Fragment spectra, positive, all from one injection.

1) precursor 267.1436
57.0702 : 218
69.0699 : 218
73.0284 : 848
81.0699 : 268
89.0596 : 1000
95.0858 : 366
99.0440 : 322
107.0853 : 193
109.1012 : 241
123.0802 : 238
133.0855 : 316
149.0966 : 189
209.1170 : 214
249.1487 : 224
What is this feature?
Ion C11H23O7+, likely [M+H]+ of C11H22O7; structure open. This scan alone may not settle the call. Estimated probability 0.82. tR 0.2 min.
Peaks: 149.0966 C10H13O+ loss of CH10O6; 133.0855 C6H13O3+ loss of C5H10O4; 109.1012 C8H13+ loss of C3H10O7; 107.0853 C8H11+ loss of C3H12O7; 99.0440 C5H7O2+ loss of C6H16O5; 95.0858 C7H11+ loss of C4H12O7; 89.0596 C4H9O2+ loss of C7H14O5; 81.0699 C6H9+ loss of C5H14O7; 73.0284 C3H5O2+ loss of C8H18O5; 69.0699 C5H9+ loss of C6H14O7; 57.0702 C4H9+
Chance of each structure for C11H22O7 [M+H]+: O=COCCOCCOCCOCCOCCO (in silico): 0.15; something else: 0.85

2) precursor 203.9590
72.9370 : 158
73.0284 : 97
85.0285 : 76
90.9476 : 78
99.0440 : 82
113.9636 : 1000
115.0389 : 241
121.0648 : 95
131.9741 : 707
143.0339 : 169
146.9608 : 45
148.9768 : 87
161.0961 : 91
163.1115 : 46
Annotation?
Likely iron adduct ion: FeC4H6NO5+. Estimated probability 0.82. tR 0.2 min.

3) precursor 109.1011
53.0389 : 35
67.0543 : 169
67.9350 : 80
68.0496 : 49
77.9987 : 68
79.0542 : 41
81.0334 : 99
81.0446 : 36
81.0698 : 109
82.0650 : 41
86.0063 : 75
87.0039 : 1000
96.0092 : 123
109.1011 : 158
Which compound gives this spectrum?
Composition C8H13+; not identified further. This scan alone may not settle the call. Some main peaks are unassigned, so the spectrum may be mixed. tR 0.2 min.

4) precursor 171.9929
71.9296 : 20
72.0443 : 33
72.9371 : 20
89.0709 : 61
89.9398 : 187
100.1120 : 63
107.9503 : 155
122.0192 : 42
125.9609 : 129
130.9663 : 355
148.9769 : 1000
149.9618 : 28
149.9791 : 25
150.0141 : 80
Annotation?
Likely inorganic or metal-containing ion. Estimated probability 0.80. tR 0.2 min.

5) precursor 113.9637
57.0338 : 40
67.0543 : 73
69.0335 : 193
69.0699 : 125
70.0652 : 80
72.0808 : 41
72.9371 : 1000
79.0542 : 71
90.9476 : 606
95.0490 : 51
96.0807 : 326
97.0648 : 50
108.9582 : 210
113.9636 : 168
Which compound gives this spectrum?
Likely iron adduct ion: FeC2H4NO+. This scan alone may not settle the call. Estimated probability 0.95. tR 0.2 min.

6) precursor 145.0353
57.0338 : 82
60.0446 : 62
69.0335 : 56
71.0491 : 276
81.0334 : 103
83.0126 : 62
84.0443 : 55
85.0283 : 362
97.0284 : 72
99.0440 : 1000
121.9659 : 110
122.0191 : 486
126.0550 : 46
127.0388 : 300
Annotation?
Fragments with one fitting formula: 99.0440 C5H7O2+, 97.0284 C5H5O2+, 85.0283 C4H5O2+, 84.0443 C4H6NO+, 83.0126 C4H3O2+, 81.0334 C5H5O+, 71.0491 C4H7O+, 69.0335 C4H5O+. tR 0.2 min.

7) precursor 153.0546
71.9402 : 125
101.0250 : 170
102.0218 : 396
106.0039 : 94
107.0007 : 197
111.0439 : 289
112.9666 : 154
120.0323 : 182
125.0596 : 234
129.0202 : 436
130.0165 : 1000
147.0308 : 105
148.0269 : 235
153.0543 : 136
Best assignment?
Tentative composition C8H9O3+. Some main peaks are unassigned, so the spectrum may be mixed. tR 0.2 min.

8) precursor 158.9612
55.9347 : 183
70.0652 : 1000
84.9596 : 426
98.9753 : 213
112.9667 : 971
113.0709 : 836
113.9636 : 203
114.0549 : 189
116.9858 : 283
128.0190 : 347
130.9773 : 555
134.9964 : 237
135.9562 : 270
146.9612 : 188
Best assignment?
Likely inorganic or metal-containing ion. Estimated probability 0.80. tR 0.2 min.

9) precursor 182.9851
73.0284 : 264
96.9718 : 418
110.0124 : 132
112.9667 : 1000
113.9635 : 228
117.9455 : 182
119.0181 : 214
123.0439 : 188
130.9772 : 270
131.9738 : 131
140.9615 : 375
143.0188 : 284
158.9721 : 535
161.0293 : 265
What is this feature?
Likely inorganic or metal-containing ion. Estimated probability 0.80. tR 0.2 min.

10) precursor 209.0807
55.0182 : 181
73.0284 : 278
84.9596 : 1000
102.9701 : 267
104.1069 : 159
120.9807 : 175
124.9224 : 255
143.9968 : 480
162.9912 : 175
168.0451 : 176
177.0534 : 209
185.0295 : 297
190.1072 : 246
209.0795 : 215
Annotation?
Tentative composition C11H13O4+. Some main peaks are unassigned, so the spectrum may be mixed. tR 0.2 min.

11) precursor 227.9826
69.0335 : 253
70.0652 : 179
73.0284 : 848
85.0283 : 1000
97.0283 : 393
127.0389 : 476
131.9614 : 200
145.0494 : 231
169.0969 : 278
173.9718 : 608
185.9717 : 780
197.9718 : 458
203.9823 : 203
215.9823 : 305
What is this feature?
Likely inorganic or metal-containing ion. This scan alone may not settle the call. Estimated probability 0.78. tR 0.3 min.

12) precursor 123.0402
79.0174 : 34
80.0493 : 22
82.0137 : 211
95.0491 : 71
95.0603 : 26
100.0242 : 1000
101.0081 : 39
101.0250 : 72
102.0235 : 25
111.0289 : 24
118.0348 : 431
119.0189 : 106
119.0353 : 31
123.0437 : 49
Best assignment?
Likely magnesium adduct ion: MgC4H7N2O+. Estimated probability 0.82. tR 0.3 min.

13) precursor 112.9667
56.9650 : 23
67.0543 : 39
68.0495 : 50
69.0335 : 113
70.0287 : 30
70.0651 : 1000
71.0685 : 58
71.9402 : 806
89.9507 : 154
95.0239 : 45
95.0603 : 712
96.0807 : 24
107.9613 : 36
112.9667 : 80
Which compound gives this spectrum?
Unassigned. tR 0.3 min.

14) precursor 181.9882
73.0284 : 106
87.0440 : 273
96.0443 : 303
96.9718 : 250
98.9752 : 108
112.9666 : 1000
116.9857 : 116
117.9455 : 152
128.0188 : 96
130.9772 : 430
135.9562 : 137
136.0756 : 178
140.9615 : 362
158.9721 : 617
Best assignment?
Likely inorganic or metal-containing ion. This scan alone may not settle the call. Estimated probability 0.78. tR 0.3 min.

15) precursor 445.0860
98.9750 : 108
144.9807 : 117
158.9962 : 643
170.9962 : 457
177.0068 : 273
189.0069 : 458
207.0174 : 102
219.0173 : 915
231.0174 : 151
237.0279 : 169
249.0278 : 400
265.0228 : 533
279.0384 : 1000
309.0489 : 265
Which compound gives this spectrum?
Precursor loses C6H12O6 to 265.0228. tR 0.3 min.

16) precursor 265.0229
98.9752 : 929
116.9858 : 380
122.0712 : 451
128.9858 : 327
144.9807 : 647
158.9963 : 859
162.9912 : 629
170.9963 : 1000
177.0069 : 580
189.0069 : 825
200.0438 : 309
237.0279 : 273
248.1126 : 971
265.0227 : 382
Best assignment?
Likely calcium adduct ion: CaC7H13O8+. Estimated probability 0.52. tR 0.3 min.

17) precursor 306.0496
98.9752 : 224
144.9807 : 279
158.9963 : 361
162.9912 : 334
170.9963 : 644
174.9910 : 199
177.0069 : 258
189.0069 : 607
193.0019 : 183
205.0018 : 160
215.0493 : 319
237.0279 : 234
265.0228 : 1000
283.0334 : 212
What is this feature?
Likely metal adduct ion. Estimated probability 0.81. tR 0.3 min.

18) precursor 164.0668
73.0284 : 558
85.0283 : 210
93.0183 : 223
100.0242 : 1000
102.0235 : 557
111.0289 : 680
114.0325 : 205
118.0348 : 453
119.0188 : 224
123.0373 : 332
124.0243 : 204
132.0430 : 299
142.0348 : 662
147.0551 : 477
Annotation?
Fragments with one fitting formula: 85.0283 C4H5O2+, 73.0284 C3H5O2+. tR 0.3 min.

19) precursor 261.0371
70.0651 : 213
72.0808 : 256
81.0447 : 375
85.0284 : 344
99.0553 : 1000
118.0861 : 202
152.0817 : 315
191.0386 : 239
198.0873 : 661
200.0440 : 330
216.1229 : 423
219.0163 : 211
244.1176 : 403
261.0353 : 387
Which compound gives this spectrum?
Fragments with one fitting formula: 152.0817 C7H10N3O+, 99.0553 C4H7N2O+, 85.0284 C4H5O2+, 81.0447 C4H5N2+, 70.0651 C4H8N+. tR 0.3 min.

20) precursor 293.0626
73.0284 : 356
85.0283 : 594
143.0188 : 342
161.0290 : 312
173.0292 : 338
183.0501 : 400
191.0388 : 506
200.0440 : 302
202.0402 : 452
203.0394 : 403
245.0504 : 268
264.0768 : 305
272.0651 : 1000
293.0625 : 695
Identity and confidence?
Fragments with one fitting formula: 85.0283 C4H5O2+, 73.0284 C3H5O2+. tR 0.3 min.

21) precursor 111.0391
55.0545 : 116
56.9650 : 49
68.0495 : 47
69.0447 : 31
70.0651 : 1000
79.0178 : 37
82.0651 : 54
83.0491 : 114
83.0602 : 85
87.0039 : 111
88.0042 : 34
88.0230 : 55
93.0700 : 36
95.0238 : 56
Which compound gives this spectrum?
No confident match or formula. tR 0.3 min.

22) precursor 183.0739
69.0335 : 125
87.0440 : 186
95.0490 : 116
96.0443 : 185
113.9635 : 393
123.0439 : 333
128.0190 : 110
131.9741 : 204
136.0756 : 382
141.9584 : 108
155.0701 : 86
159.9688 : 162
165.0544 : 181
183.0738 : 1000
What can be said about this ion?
Composition C6H12N2NaO3+; not identified further. Another ion of the same compound would help confirm this. tR 0.3 min.

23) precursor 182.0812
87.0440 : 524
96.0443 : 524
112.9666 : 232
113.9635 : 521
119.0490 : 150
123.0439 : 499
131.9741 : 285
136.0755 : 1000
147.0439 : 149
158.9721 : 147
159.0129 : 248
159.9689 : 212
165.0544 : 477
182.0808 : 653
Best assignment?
Tentatively Tyrosine, NC(Cc1ccc(O)cc1)C(=O)O (C9H11NO3, [M+H]+). Estimated probability 0.66. tR 0.3 min.
Peaks: 182.0808 C9H12NO3+ (precursor); 165.0544 C9H9O3+ loss of NH3; 147.0439 C9H7O2+ loss of H2O + NH3; 136.0755 C8H10NO+ loss of CH2O2; 123.0439 C7H7O2+ loss of C2H5NO; 119.0490 C8H7O+ loss of CH5NO2; 96.0443 C5H6NO+ loss of C4H6O2; 87.0440 C4H7O2+ loss of C5H5NO
Chance of each structure for C9H11NO3 [M+H]+: Tyrosine, NC(Cc1ccc(O)cc1)C(=O)O: 0.66; something else: 0.34

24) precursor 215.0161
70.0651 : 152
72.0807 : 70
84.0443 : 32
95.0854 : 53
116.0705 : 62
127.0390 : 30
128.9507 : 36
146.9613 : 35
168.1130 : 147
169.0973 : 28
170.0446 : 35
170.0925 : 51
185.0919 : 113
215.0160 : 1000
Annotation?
No annotation. tR 0.4 min.

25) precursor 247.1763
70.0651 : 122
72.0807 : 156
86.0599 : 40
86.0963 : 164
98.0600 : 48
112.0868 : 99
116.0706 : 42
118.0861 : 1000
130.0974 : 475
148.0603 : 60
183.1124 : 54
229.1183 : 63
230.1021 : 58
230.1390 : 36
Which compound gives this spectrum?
Tentative composition C10H23N4O3+. Another ion of the same compound would help confirm this. Estimated probability 0.73. tR 0.4 min.
Peaks: 183.1124 C9H15N2O2+ loss of CH8N2O; 130.0974 C5H12N3O+ loss of C5H11NO2; 118.0861 C5H12NO2+ loss of C5H11N3O; 116.0706 C5H10NO2+ loss of C5H13N3O; 112.0868 C5H10N3+ loss of C5H13NO3; 98.0600 C5H8NO+ loss of C5H15N3O2; 86.0963 C5H12N+ loss of C5H11N3O3; 86.0599 C4H8NO+ loss of C6H15N3O2; 72.0807 C4H10N+ loss of C6H13N3O3; 70.0651 C4H8N+ loss of C6H15N3O3

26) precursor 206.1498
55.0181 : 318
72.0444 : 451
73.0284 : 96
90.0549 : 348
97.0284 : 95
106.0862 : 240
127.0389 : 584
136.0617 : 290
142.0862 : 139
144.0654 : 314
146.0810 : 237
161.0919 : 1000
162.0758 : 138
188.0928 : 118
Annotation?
Tentative composition C8H20N3O3+. Estimated probability 0.80. tR 0.4 min.
Peaks: 161.0919 C6H13N2O3+ loss of C2H7N; 146.0810 C6H12NO3+ loss of C2H8N2; 142.0862 C7H12NO2+ loss of CH8N2O; 106.0862 C4H12NO2+ loss of C4H8N2O; 97.0284 C5H5O2+ loss of C3H15N3O; 90.0549 C3H8NO2+ loss of C5H12N2O; 73.0284 C3H5O2+ loss of C5H15N3O; 72.0444 C3H6NO+ loss of C5H14N2O2; 55.0181 C3H3O+ loss of C5H17N3O2

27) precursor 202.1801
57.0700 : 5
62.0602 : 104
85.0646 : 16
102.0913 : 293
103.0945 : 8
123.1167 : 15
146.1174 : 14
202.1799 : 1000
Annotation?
[M+H]+ of C11H23NO2, probably 4-Hydroxy-1-(2-hydroxyethyl)-2,2,6,6-tetramethylpiperidine, CC1(C)CC(O)CC(C)(C)N1CCO. Likely class: Piperidines. Estimated probability 0.78. tR 0.4 min.
Peaks: 202.1799 C11H24NO2+ (precursor); 146.1174 C7H16NO2+ loss of C4H8; 123.1167 C9H15+ loss of C2H9NO2; 102.0913 C5H12NO+ loss of C6H12O; 85.0646 C5H9O+ loss of C6H15NO; 62.0602 C2H8NO+ loss of C9H16O
Chance of each structure for C11H23NO2 [M+H]+: 4-Hydroxy-1-(2-hydroxyethyl)-2,2,6,6-tetramethylpiperidine, CC1(C)CC(O)CC(C)(C)N1CCO: 0.78; 1-(2-hydroxyethyl)-2,2,5,6-tetramethylpiperidin-4-ol, CC1C(O)CC(C)(C)N(CCO)C1C: 0.04; 1-(2-hydroxyethyl)-2,2,5,5-tetramethylpiperidin-4-ol, CC1(C)CN(CCO)C(C)(C)CC1O: 0.04; something else: 0.14

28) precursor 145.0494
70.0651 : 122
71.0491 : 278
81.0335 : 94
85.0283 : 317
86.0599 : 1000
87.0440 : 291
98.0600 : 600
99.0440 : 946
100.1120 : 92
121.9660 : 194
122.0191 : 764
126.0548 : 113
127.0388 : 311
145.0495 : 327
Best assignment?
Precursor loses H2O to 127.0388, CH2O2 to 99.0440, C2H4O2 to 85.0283, C2H2O3 to 71.0491. Fragments with one fitting formula: 127.0388 C6H7O3+, 99.0440 C5H7O2+, 87.0440 C4H7O2+, 85.0283 C4H5O2+, 81.0335 C5H5O+, 71.0491 C4H7O+. tR 0.4 min.

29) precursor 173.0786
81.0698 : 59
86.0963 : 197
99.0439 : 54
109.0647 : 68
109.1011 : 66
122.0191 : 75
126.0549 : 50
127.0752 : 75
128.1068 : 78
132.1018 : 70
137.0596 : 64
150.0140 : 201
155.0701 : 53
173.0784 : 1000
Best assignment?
Fragments with one fitting formula: 126.0549 C6H8NO2+, 99.0439 C5H7O2+. tR 0.4 min.

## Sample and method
Source given for the study: built environment
Instrument: Q Exactive
Preparation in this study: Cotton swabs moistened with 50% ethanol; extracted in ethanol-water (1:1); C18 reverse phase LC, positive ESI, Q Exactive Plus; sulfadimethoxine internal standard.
Sample: extract: 50% ethanol; method: C18 positive ESI Q Exactive Plus
Title: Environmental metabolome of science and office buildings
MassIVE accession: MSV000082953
